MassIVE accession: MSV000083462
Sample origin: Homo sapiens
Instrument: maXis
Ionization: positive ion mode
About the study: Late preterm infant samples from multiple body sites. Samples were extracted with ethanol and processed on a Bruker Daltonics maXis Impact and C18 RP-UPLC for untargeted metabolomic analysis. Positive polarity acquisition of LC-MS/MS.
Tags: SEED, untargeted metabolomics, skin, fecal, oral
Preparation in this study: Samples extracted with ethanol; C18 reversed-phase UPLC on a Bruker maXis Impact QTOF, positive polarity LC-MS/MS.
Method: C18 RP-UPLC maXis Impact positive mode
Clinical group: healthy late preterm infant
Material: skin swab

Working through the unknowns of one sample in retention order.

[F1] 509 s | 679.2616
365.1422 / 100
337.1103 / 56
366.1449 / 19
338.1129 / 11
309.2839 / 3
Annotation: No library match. Candidate ion formulas, none certain: C33H43O15+ (85% of fragment height).

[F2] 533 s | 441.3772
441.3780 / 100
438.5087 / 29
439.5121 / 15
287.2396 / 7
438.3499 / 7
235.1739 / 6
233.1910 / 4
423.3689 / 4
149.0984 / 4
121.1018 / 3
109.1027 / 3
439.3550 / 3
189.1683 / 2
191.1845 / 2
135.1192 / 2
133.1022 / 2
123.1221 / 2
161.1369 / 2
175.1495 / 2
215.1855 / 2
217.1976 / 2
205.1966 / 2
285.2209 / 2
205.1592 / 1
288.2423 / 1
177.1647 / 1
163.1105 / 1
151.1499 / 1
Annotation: Tentative composition C30H49O2+. This scan alone may not settle the call.

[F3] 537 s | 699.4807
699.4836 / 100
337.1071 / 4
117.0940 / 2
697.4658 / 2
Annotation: Tentative composition C38H69NO8P+. The selected precursor is its M+1 isotope peak.

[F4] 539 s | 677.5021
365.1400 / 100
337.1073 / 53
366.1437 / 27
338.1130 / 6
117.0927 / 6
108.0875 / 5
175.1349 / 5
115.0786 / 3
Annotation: Tentative composition C37H70N2NaO7+. This scan alone may not settle the call.

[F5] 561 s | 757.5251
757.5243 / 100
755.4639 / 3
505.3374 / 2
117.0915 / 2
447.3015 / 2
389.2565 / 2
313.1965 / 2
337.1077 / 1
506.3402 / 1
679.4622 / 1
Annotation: Tentative composition C42H75N2NaO6P+. Another ion of the same compound would help confirm this.
Peak formulas, by exact mass: 117.0915 = C6H13O2+; 757.5243 = precursor

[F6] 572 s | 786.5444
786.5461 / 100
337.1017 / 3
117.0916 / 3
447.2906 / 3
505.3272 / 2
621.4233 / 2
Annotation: Tentative composition C44H78NNaO7P+. Another ion of the same compound would help confirm this.
Peak formulas, by exact mass: 117.0916 = C6H13O2+; 786.5461 = precursor

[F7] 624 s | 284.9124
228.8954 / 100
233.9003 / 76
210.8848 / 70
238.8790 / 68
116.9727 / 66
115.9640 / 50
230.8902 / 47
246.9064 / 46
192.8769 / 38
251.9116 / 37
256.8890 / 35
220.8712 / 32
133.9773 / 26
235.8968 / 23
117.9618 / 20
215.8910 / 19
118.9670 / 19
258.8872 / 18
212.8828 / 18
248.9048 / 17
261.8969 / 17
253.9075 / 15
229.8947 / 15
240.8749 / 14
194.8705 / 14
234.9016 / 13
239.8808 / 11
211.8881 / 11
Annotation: Likely inorganic or metal-containing ion.

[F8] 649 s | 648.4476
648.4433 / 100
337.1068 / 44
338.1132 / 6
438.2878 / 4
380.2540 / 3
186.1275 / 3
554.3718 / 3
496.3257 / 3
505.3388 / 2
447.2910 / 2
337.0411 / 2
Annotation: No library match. Candidate ion formulas, none certain: C37H62NO8+ (100% of fragment height).

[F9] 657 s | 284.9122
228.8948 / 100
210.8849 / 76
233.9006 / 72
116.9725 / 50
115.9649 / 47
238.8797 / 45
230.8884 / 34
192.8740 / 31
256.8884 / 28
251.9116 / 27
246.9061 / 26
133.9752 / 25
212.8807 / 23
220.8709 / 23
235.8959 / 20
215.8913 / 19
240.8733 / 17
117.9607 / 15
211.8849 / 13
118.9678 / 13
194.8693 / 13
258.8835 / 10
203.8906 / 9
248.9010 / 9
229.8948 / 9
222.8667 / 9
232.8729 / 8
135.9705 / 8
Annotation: Likely inorganic or metal-containing ion.

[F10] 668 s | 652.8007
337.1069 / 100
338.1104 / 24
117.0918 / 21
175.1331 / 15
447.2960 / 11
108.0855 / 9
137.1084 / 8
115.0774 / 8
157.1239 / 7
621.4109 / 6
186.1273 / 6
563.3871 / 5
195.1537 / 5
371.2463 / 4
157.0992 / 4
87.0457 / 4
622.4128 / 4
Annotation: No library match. No formula scored well. Small ions: 137.1084 C8H13N2+, 115.0774 C6H11O2+.

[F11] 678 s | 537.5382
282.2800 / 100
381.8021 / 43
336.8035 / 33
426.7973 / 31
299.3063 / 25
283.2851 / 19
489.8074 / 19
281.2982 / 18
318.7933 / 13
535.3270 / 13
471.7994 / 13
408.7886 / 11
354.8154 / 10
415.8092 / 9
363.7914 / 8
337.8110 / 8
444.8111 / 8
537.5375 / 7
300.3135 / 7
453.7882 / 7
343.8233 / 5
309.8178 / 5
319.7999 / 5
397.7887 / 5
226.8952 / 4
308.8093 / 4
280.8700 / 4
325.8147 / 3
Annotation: [M+H]+ of C34H68N2O2; a weak lead is N-[2-(hexadecanoylamino)ethyl]hexadecanamide, CCCCCCCCCCCCCCCC(=O)NCCNC(=O)CCCCCCCCCCCCCCC or something close to it. Some main peaks are unassigned, so the spectrum may be mixed.

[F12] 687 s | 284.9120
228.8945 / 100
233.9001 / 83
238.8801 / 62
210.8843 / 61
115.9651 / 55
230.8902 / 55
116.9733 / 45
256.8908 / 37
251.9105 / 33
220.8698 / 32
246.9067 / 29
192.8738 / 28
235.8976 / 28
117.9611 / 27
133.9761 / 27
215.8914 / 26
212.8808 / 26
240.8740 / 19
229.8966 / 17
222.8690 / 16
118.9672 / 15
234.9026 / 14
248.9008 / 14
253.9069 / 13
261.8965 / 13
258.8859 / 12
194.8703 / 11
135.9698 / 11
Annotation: Likely inorganic or metal-containing ion.

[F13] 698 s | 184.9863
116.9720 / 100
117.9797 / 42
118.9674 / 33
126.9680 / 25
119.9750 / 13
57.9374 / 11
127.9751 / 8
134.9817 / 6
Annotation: Likely inorganic or metal-containing ion.

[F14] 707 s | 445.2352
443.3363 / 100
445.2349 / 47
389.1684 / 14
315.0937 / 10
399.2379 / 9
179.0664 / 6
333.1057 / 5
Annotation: Tentative composition C20H39NaO7P+. Some main peaks are unassigned, so the spectrum may be mixed.

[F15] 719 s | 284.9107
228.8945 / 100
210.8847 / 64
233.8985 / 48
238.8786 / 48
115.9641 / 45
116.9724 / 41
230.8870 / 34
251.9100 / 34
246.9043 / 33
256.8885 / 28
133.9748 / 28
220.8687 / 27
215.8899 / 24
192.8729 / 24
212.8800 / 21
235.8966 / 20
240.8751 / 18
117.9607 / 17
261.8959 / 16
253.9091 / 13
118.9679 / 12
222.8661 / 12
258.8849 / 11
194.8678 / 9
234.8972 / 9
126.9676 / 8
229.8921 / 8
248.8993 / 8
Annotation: Likely inorganic or metal-containing ion.

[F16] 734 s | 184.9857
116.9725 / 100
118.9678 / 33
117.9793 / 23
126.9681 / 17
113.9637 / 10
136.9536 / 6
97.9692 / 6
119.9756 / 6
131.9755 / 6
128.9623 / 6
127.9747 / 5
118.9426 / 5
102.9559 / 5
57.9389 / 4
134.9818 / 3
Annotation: Likely inorganic or metal-containing ion.

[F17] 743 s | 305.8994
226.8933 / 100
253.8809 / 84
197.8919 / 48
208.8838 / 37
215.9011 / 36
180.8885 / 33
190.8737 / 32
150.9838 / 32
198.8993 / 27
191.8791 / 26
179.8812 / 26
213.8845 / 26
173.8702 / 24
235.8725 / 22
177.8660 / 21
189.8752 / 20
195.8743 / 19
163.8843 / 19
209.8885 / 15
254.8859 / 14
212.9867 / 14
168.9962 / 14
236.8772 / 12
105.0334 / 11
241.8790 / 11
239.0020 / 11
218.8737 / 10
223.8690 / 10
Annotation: Likely inorganic or metal-containing ion.

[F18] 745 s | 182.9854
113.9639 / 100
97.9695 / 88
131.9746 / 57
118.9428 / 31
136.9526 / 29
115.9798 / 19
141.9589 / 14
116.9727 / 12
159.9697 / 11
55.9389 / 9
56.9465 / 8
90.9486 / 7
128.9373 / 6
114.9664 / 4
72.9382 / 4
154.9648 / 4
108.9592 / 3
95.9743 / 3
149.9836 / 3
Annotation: Likely inorganic or metal-containing ion.

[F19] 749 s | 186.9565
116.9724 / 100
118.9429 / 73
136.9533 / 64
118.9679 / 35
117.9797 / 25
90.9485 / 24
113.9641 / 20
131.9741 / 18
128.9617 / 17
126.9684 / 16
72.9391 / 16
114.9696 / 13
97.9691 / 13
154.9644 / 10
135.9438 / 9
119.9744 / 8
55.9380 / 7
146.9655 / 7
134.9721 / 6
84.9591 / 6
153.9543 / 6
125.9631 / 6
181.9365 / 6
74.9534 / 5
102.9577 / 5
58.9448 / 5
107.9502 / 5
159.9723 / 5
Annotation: Likely inorganic or metal-containing ion.
